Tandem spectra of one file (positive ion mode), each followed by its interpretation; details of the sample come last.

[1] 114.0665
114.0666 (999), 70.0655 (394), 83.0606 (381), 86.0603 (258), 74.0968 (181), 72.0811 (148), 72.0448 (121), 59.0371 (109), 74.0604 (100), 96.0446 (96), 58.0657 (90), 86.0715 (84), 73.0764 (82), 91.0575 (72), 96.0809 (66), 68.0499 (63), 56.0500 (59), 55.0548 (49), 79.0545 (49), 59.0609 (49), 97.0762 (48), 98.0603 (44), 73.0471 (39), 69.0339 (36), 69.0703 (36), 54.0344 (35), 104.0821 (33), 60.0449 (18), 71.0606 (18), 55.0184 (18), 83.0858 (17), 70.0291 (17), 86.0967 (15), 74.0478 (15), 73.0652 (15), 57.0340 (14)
Precursor loses CO to 86.0715. Ion formula C4H8N3O+; adduct and structure open. Possibly formed in the source. Eluted at 383 s.

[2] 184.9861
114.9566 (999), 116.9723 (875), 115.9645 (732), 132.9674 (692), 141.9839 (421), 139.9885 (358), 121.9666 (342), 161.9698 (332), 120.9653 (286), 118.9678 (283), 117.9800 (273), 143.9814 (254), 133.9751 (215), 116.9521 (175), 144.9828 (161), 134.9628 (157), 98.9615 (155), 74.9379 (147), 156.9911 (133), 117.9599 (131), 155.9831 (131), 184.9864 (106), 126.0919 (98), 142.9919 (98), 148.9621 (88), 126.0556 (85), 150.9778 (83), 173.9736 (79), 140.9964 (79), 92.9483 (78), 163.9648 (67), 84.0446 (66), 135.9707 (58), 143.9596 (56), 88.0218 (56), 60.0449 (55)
Reads as inorganic or metal-containing ion. Estimated probability 0.80. Eluted at 384 s.

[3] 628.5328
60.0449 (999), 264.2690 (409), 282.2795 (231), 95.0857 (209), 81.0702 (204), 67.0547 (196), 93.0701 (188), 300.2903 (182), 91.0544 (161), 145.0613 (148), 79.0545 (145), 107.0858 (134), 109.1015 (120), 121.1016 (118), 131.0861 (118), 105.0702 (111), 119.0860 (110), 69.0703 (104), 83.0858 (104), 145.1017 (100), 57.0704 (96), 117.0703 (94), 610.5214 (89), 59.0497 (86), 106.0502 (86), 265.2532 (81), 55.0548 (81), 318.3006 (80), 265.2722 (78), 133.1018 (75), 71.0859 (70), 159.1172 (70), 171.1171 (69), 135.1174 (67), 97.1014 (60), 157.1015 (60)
Main product ions: 282.2795 C18H36NO+, 264.2690 C18H34N+, 95.0857 C7H11+, 81.0702 C6H9+, 67.0547 C5H7+, 60.0449 C2H6NO+. Likely the lipid Cer 40:6;O3 (C40H69NO4, [M+H]+). Estimated probability 0.86. Eluted at 384 s.

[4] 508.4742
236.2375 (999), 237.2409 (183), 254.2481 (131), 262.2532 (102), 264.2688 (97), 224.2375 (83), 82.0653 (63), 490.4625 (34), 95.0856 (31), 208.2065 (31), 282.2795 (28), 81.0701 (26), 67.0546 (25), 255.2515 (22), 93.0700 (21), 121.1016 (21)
A weak lead: Cer 32:2;O2, C32H61NO3, [M+H]+. Estimated probability 0.67. Eluted at 385 s.

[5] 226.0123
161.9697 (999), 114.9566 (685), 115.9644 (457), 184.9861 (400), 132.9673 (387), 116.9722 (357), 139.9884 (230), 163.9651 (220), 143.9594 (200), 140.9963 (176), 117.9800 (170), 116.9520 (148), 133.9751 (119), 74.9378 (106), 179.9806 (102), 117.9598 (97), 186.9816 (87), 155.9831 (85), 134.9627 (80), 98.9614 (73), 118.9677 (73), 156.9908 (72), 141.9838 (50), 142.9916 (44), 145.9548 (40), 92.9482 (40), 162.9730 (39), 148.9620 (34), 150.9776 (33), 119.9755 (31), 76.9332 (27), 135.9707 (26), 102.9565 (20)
Reads as inorganic or metal-containing ion. Estimated probability 0.80. Eluted at 386 s.

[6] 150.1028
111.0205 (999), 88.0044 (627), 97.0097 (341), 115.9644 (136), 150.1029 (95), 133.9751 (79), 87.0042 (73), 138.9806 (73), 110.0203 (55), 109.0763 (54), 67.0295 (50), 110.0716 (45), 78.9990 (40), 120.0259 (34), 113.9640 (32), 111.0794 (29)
Tentative composition C8H12N3+. This spectrum alone may not be enough to confirm it. Some main peaks are unassigned, so the spectrum may be mixed. Eluted at 386 s.

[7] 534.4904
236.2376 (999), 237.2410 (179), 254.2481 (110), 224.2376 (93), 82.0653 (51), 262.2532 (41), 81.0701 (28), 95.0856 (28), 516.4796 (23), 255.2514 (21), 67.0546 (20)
A weak lead: Cer 34:3;O2, C34H63NO3, [M+H]+. Estimated probability 0.69. Eluted at 388 s.

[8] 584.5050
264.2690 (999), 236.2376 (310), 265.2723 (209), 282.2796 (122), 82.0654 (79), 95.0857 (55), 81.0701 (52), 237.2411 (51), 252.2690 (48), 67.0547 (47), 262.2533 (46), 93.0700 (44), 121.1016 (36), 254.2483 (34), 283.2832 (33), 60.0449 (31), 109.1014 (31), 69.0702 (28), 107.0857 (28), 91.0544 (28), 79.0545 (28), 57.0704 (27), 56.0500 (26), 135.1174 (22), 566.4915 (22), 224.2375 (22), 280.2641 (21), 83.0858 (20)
Likely the lipid Cer 38:5;O3 (C38H67NO4, [M+H-H2O]+). Estimated probability 0.80. Eluted at 388 s.

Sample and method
Organism or sample type: Mus musculus
Mass spectrometer: Q-Exactive
Study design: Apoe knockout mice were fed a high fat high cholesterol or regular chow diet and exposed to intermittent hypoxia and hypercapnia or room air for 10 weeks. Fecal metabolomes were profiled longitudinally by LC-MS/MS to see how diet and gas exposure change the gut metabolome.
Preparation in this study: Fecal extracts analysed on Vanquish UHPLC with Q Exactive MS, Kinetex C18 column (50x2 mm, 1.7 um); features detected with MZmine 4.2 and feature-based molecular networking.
Genotype: Apoe knockout
Material: feces
Dataset: ApoEKO IHC mousegut
MassIVE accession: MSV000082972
